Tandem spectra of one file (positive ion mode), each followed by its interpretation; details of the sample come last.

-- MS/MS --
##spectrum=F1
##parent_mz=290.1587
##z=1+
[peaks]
[171.0652,1.00] "C8H11O4+ loss of C5H13NO2";[241.1069,0.65] "C12H17O5+ loss of CH7NO";[217.0706,0.56] "C9H13O6+ loss of C4H11N";[273.1331,0.47] "C13H21O6+ loss of NH3";
[213.1121,0.43] "C11H17O4+ loss of C2H7NO2";[259.1174,0.40] "C12H19O6+ loss of CH5N";[181.0858,0.38] "C10H13O3+ loss of C3H11NO3";[227.1276,0.21] "C12H19O4+ loss of CH5NO2";
[213.0582,0.15];[125.0596,0.14] "C7H9O2+ loss of C6H15NO4";[111.0440,0.13] "C6H7O2+ loss of C7H17NO4";[143.0703,0.12] "C7H11O3+ loss of C6H13NO3";
[125.0960,0.11] "C8H13O+ loss of C5H11NO5";[107.0855,0.11] "C8H11+ loss of C5H13NO6";[153.0910,0.11] "C9H13O2+ loss of C4H11NO4";[167.1068,0.08] "C10H15O2+ loss of C3H9NO4";
[221.0483,0.08];[272.2010,0.05];[109.1012,0.05] "C8H13+ loss of C5H11NO6";[239.0593,0.04];
[134.0967,0.04];[155.0163,0.04];[153.0548,0.03];[89.0598,0.03];
[135.0806,0.03];[157.1221,0.03];[109.0648,0.03];[141.0910,0.03];
[185.1172,0.03];[137.0959,0.02];[169.1222,0.02];[83.0496,0.02];
[83.0855,0.02];[133.0858,0.01];[199.0596,0.01];[91.0540,0.01]
Assignment: Best ion formula, uncertain: C13H24NO6+. Retention 199 s.

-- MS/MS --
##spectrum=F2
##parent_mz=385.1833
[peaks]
[353.1571,1.00] "C16H26NaO7+ loss of CH4O";[385.1839,0.98] "precursor";[325.1620,0.90] "C15H26NaO6+ loss of C2H4O2";[293.1355,0.70] "C14H22NaO5+ loss of C3H8O3";
[193.0834,0.39] "C9H14NaO3+ loss of C8H16O5";[225.1098,0.35] "C10H18NaO4+ loss of C7H12O4";[238.0460,0.13];[237.0431,0.12];
[113.0597,0.05] "C6H9O2+";[219.0325,0.04];[220.0351,0.04];[294.1070,0.04];
[191.0371,0.03];[81.0692,0.03];[163.0416,0.03];[105.0325,0.02];
[124.0487,0.02];[187.1109,0.02];[114.0620,0.01];[215.1061,0.01];
[82.0728,0.01]
Assignment: C17H30NaO8+; most likely C17H30O8 as [M+Na]+. No structure assigned. Retention 221 s.

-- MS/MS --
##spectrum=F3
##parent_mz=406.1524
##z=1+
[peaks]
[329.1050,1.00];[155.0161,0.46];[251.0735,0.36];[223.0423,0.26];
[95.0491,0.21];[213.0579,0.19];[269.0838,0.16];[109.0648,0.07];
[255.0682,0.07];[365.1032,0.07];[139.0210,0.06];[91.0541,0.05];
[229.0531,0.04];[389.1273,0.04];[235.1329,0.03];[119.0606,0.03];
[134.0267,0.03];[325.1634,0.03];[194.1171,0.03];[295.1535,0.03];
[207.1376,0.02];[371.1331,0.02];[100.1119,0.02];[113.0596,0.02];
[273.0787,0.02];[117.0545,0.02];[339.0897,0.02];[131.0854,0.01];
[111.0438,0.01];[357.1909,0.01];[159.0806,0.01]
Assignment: Fragments with one fitting formula: 109.0648 C7H9O+, 95.0491 C6H7O+, 91.0541 C7H7+. No formula scored well. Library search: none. Retention 206 s.

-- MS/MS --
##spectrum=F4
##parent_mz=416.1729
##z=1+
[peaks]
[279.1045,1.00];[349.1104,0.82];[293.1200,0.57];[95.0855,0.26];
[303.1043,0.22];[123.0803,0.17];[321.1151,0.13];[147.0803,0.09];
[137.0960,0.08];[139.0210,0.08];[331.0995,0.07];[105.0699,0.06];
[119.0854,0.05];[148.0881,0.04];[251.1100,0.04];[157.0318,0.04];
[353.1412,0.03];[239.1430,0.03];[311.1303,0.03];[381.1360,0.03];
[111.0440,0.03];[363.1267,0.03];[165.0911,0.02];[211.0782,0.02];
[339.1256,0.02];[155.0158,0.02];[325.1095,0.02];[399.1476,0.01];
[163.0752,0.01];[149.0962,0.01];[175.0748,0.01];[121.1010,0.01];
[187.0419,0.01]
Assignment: Formula candidates: C19H30NO7S+ (100% of fragment height). Assuming C19H30NO7S+: assigned ions: 349.1104 C18H21O5S+, 331.0995 C18H19O4S+, 321.1151 C17H21O4S+, 303.1043 C17H19O3S+, 293.1200 C16H21O3S+, 279.1045 C15H19O3S+, 147.0803 C10H11O+, 139.0210 C7H7OS+, 137.0960 C9H13O+, 123.0803 C8H11O+, 119.0854 C9H11+, 105.0699 C8H9+, 95.0855 C7H11+. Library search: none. Retention 209 s.

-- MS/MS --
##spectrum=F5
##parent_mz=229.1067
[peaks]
[141.0910,1.00] "C8H13O2+ loss of C3H4O3";[109.0648,0.57] "C7H9O+ loss of C4H8O4";[97.0648,0.34] "C6H9O+ loss of C5H8O4";[155.0702,0.29] "C8H11O3+ loss of C3H6O2";
[127.0754,0.28] "C7H11O2+ loss of C4H6O3";[81.0701,0.27] "C6H9+ loss of C5H8O5";[99.0804,0.25] "C6H11O+ loss of C5H6O4";[151.1119,0.24] "C10H15O+ loss of CH2O4";
[123.1169,0.21] "C9H15+ loss of C2H2O5";[113.0596,0.20] "C6H9O2+ loss of C5H8O3";[109.1011,0.19] "C8H13+ loss of C3H4O5";[197.1172,0.17];
[137.0595,0.16] "C8H9O2+ loss of C3H8O3";[183.1380,0.13];[175.1477,0.13];[179.1066,0.12];
[95.0854,0.11] "C7H11+ loss of C4H6O5";[193.1588,0.09];[93.0699,0.09] "C7H9+ loss of C4H8O5";[169.1226,0.08];
[133.1012,0.07] "C10H13+ loss of CH4O5";[169.0855,0.06] "C9H13O3+ loss of C2H4O2";[151.0388,0.06] "C8H7O3+ loss of C3H10O2";[123.0803,0.05] "C8H11O+ loss of C3H6O4";
[107.0854,0.05] "C8H11+ loss of C3H6O5";[95.0490,0.05] "C6H7O+ loss of C5H10O4";[83.0856,0.05] "C6H11+ loss of C5H6O5";[91.0543,0.05] "C7H7+ loss of C4H10O5";
[105.0335,0.05] "C7H5O+ loss of C4H12O4";[123.0441,0.05] "C7H7O2+ loss of C4H10O3";[211.1326,0.04];[173.0805,0.04] "C8H13O4+ loss of C3H4O";
[79.0544,0.03];[119.0855,0.03];[111.0803,0.03];[137.0962,0.02]
Assignment: C11H17O5+; most likely C11H16O5 as [M+H]+. No structure assigned. Retention 211 s.

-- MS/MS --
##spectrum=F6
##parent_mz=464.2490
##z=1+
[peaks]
[277.1431,1.00];[383.1702,0.88] "C19H27O8+ loss of C2H11NO2";[323.1487,0.45];[245.1173,0.44] "C15H17O3+";
[337.1643,0.38] "C18H25O6+ loss of C3H13NO4";[305.1378,0.24];[217.1225,0.21] "C14H17O2+";[355.1751,0.17] "C18H27O7+ loss of C3H11NO3";
[263.1277,0.16];[249.1485,0.16] "C15H21O3+";[295.1533,0.12];[227.1061,0.06] "C15H15O2+";
[309.1690,0.05];[287.1270,0.05];[291.1220,0.05];[259.1329,0.05];
[189.1274,0.05] "C13H17O+";[113.0596,0.04] "C6H9O2+";[273.1123,0.04];[429.2124,0.03];
[235.1326,0.03];[175.0754,0.03];[369.1911,0.03];[231.1373,0.03];
[199.1114,0.02];[401.2165,0.02];[291.1588,0.02];[105.0332,0.02];
[221.1170,0.02];[415.1942,0.02];[235.0961,0.02];[171.1168,0.02];
[351.1421,0.02];[201.1271,0.02];[189.0908,0.02];[341.1963,0.01]
Assignment: C21H38NO10+; most likely C21H34O10 as [M+NH4]+. No structure assigned. A better scan would help confirm this. Retention 225 s.

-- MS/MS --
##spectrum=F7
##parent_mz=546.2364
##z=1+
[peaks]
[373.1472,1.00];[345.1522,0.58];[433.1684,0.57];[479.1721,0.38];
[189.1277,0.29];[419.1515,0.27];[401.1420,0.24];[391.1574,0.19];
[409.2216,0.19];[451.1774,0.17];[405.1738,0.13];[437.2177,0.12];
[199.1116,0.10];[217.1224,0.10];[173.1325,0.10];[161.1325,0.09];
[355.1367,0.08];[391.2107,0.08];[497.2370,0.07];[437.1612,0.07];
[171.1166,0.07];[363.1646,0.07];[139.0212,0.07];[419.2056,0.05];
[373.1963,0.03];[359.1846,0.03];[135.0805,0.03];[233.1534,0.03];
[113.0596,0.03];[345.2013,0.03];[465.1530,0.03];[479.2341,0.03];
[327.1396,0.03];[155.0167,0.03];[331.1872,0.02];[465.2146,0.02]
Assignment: Fragments with one fitting formula: 173.1325 C13H17+, 171.1166 C13H15+, 161.1325 C12H17+. No formula scored well. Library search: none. Retention 228 s.

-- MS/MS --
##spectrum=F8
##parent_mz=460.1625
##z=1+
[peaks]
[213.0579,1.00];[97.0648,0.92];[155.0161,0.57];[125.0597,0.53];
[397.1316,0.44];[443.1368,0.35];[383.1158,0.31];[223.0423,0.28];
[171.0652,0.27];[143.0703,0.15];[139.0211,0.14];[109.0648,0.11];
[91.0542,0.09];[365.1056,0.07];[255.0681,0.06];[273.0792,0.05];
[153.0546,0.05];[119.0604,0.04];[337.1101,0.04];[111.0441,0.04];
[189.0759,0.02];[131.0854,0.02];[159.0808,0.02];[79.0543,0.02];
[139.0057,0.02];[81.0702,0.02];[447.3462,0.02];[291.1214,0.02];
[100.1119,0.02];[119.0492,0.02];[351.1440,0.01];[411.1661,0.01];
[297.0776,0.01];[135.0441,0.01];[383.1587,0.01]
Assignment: Precursor loses NH3 to 443.1368. Formula candidates: C20H30NO9S+ (98% of fragment height). The first would be C20H26O9S as [M+NH4]+. Assuming C20H30NO9S+: assigned ions: 443.1368 C20H27O9S+, 397.1316 C19H25O7S+, 383.1158 C18H23O7S+, 365.1056 C18H21O6S+, 273.0792 C12H17O5S+, 255.0681 C12H15O4S+, 223.0423 C11H11O3S+, 213.0579 C10H13O3S+, 171.0652 C8H11O4+, 155.0161 C7H7O2S+, 153.0546 C8H9O3+, 143.0703 C7H11O3+, 139.0211 C7H7OS+, 125.0597 C7H9O2+, 109.0648 C7H9O+, 97.0648 C6H9O+, 91.0542 C7H7+. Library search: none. Retention 214 s.

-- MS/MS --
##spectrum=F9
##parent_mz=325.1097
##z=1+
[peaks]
[81.0700,1.00] "C6H9+";[139.0212,0.51] "C7H7OS+ loss of C9H14O4";[109.0648,0.47] "C7H9O+";[265.0890,0.47] "C14H17O3S+ loss of C2H4O2";
[173.1325,0.33] "C13H17+ loss of C3H4O5S";[237.0943,0.31] "C13H17O2S+ loss of C3H4O3";[157.0318,0.18] "C7H9O2S+ loss of C9H12O3";[141.0909,0.11] "C8H13O2+ loss of C8H8O3S";
[85.0649,0.10] "C5H9O+";[131.0855,0.10] "C10H11+ loss of C6H10O5S";[79.0544,0.09] "C6H7+";[155.0161,0.05] "C7H7O2S+ loss of C9H14O3";
[297.1155,0.03];[113.0961,0.03];[110.0726,0.03];[91.0542,0.02];
[125.0598,0.02];[97.0648,0.02];[93.0699,0.02];[141.0169,0.01];
[157.0860,0.01];[186.0839,0.01]
Assignment: C16H21O5S+; most likely C16H20O5S as [M+H]+. No structure assigned. Likely class: Benzene and substituted derivatives. Retention 207 s.

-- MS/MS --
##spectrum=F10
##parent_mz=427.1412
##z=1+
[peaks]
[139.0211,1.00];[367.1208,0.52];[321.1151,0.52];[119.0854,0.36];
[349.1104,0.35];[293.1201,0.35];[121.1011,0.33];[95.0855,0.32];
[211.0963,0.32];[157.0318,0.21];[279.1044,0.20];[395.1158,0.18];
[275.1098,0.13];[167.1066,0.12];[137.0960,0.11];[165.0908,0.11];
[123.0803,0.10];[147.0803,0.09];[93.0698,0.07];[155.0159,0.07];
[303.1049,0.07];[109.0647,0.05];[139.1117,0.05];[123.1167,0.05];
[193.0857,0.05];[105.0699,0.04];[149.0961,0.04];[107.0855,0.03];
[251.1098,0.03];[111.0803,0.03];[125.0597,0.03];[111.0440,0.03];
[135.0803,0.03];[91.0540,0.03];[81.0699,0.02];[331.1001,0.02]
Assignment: Precursor loses CH4O to 395.1158, C2H4O2 to 367.1208. Formula candidates: C20H27O8S+ (100% of fragment height). The first would be C20H26O8S as [M+H]+. Assuming C20H27O8S+: assigned ions: 395.1158 C19H23O7S+, 367.1208 C18H23O6S+, 349.1104 C18H21O5S+, 321.1151 C17H21O4S+, 303.1049 C17H19O3S+, 293.1201 C16H21O3S+, 279.1044 C15H19O3S+, 275.1098 C16H19O2S+, 211.0963 C11H15O4+, 193.0857 C11H13O3+, 167.1066 C10H15O2+, 165.0908 C10H13O2+, 157.0318 C7H9O2S+, 155.0159 C7H7O2S+, 147.0803 C10H11O+, 139.1117 C9H15O+, 139.0211 C7H7OS+, 137.0960 C9H13O+, 123.1167 C9H15+, 123.0803 C8H11O+, 121.1011 C9H13+, 119.0854 C9H11+, 109.0647 C7H9O+, 105.0699 C8H9+, 95.0855 C7H11+, 93.0698 C7H9+. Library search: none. Retention 214 s.

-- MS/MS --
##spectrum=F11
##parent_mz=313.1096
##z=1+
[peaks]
[211.0786,1.00] "C11H15O2S+ loss of C4H6O3";[139.0211,0.46] "C7H7OS+ loss of C8H14O4";[253.0891,0.46] "C13H17O3S+ loss of C2H4O2";[155.0160,0.39] "C7H7O2S+ loss of C8H14O3";
[281.0837,0.24] "C14H17O4S+ loss of CH4O";[141.0367,0.04];[97.0648,0.04];[147.1167,0.03];
[109.0648,0.02];[105.0698,0.02];[91.0540,0.02];[119.0603,0.01]
Assignment: C15H21O5S+; most likely C15H20O5S as [M+H]+. No structure assigned. Retention 223 s.
Possible structures for C15H20O5S [M+H]+ (probability): CCOC(=O)C(C)(C)C(=O)CS(=O)(=O)c1ccc(C)cc1, p=0.07 | 1,4-dioxaspiro[4.5]decan-8-yl 4-methylbenzenesulfonate, Cc1ccc(S(=O)(=O)OC2CCC3(CC2)OCCO3)cc1, p=0.06 | CCOC(=O)C(C)(C)C(=O)CS(=O)(=O)c1ccccc1C, p=0.04 | CCOC(=O)C(C)(C)C(=O)CS(=O)(=O)c1cccc(C)c1, p=0.03 | not listed, p=0.80

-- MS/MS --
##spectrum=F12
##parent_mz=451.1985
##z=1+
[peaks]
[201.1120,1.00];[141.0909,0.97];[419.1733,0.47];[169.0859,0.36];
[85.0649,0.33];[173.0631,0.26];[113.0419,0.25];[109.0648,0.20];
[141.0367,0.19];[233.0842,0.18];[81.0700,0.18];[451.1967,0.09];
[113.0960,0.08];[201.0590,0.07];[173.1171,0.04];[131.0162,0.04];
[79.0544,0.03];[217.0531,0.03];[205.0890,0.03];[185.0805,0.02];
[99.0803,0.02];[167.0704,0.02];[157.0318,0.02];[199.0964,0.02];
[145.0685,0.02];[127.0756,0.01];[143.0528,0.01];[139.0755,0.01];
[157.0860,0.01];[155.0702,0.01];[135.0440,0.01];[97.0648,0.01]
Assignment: Precursor loses CH4O to 419.1733. Fragments with one fitting formula: 141.0909 C8H13O2+, 113.0960 C7H13O+, 109.0648 C7H9O+, 85.0649 C5H9O+, 81.0700 C6H9+. Formula candidates: C20H35O9S+ (97% of fragment height). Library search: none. Retention 214 s.

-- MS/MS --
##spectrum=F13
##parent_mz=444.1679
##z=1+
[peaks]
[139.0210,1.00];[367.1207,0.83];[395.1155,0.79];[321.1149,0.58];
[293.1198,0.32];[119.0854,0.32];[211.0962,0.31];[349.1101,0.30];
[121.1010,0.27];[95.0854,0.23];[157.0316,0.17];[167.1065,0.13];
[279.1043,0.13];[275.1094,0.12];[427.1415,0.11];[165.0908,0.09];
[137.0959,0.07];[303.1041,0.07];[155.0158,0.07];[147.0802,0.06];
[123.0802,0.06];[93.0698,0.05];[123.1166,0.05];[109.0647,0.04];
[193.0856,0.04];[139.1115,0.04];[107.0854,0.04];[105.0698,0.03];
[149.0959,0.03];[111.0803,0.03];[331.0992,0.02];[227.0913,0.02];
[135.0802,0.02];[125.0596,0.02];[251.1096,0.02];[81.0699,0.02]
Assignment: Precursor loses NH3 to 427.1415. Formula candidates: C20H30NO8S+ (100% of fragment height). The first would be C20H26O8S as [M+NH4]+. Assuming C20H30NO8S+: peaks explained: 427.1415 C20H27O8S+, 395.1155 C19H23O7S+, 367.1207 C18H23O6S+, 349.1101 C18H21O5S+, 321.1149 C17H21O4S+, 303.1041 C17H19O3S+, 293.1198 C16H21O3S+, 279.1043 C15H19O3S+, 275.1094 C16H19O2S+, 211.0962 C11H15O4+, 193.0856 C11H13O3+, 167.1065 C10H15O2+, 165.0908 C10H13O2+, 157.0316 C7H9O2S+, 155.0158 C7H7O2S+, 147.0802 C10H11O+, 139.1115 C9H15O+, 139.0210 C7H7OS+, 137.0959 C9H13O+, 123.1166 C9H15+, 123.0802 C8H11O+, 121.1010 C9H13+, 119.0854 C9H11+, 109.0647 C7H9O+, 95.0854 C7H11+, 93.0698 C7H9+. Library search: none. Retention 213 s.

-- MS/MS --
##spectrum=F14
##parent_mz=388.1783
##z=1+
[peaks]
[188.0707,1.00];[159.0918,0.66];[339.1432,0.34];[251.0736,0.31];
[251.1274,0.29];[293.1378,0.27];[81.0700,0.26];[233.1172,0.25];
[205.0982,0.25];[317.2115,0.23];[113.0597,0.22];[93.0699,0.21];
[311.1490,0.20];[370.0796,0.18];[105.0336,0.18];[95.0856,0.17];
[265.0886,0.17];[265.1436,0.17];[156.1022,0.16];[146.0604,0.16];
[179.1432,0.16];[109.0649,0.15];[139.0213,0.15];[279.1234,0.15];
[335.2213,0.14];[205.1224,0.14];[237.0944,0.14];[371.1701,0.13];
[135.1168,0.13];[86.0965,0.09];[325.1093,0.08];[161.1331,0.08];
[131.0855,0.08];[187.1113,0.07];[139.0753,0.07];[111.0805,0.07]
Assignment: Fragments with one fitting formula: 161.1331 C12H17+, 159.0918 C10H11N2+, 156.1022 C8H14NO2+, 135.1168 C10H15+, 131.0855 C10H11+, 113.0597 C6H9O2+, 111.0805 C7H11O+, 109.0649 C7H9O+, 95.0856 C7H11+, 93.0699 C7H9+, 86.0965 C5H12N+, 81.0700 C6H9+. Often a marker: 159.0918 (tryptophan immonium); isomers are possible. No formula scored well. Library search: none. Retention 207 s.

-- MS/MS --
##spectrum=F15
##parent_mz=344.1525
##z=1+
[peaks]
[281.0839,1.00] "C14H17O4S+ loss of C2H9NO";[211.0785,0.84] "C11H15O2S+ loss of C5H11NO3";[253.0893,0.66] "C13H17O3S+ loss of C3H9NO2";[238.1073,0.47] "C12H16NO4+ loss of C4H10OS";
[182.1176,0.39] "C10H16NO2+ loss of C6H10O3S";[139.0211,0.38] "C7H7OS+";[291.1956,0.31];[270.1328,0.27] "C13H20NO5+ loss of C3H6S";
[309.2045,0.22];[326.3252,0.21];[206.1254,0.21];[210.1128,0.20] "C11H16NO3+ loss of C5H10O2S";
[252.1239,0.19] "C13H18NO4+ loss of C3H8OS";[121.1011,0.19] "C9H13+";[309.2976,0.18];[155.0161,0.14] "C7H7O2S+ loss of C9H19NO3";
[95.0856,0.12] "C7H11+";[266.1461,0.12];[93.0698,0.11] "C7H9+";[113.0597,0.07] "C6H9O2+";
[133.1011,0.07] "C10H13+";[97.0286,0.06] "C5H5O2+";[135.1168,0.06] "C10H15+";[91.0543,0.06] "C7H7+";
[147.1167,0.06] "C11H15+ loss of C5H11NO5S";[237.1493,0.06] "C14H21O3+ loss of C2H5NO2S";[123.0807,0.06] "C8H11O+";[137.0961,0.06] "C9H13O+";
[95.0492,0.06] "C6H7O+";[105.0702,0.06] "C8H9+";[81.0702,0.06] "C6H9+";[105.0335,0.06] "C7H5O+";
[234.1209,0.05];[312.1824,0.05];[313.1091,0.05] "C15H21O5S+ loss of CH5N";[119.0854,0.05] "C9H11+"
Assignment: Best ion formula, uncertain: C16H26NO5S+. Retention 225 s.

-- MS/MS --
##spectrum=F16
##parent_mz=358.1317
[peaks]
[139.0211,1.00] "C7H7OS+";[263.0734,0.50] "C14H15O3S+ loss of C2H9NO3";[323.0944,0.37] "C16H19O5S+ loss of H2O + NH3";[235.0787,0.35] "C13H15O2S+ loss of C3H9NO4";
[309.0786,0.35] "C15H17O5S+ loss of CH7NO";[281.0838,0.21] "C14H17O4S+ loss of C2H7NO2";[295.0993,0.19] "C15H19O4S+ loss of CH5NO2";[79.0544,0.13] "C6H7+";
[107.0491,0.11] "C7H7O+";[139.0753,0.09] "C8H11O2+";[155.0160,0.07] "C7H7O2S+";[124.0757,0.05] "C7H10NO+";
[123.0440,0.04];[92.9827,0.03];[171.1167,0.02];[177.0731,0.02];
[199.1116,0.02];[157.0319,0.01];[123.0678,0.01];[95.0491,0.01];
[125.0596,0.01];[91.0538,0.01];[86.0966,0.01];[123.0263,0.01]
Assignment: Best ion formula, uncertain: C16H24NO6S+. Retention 205 s.

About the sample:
Sample origin: Homo sapiens
Mass spectrometer: Q Exactive
Sample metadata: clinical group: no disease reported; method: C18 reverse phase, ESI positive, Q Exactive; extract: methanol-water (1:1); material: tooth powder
Study: phase2 1000 teeth
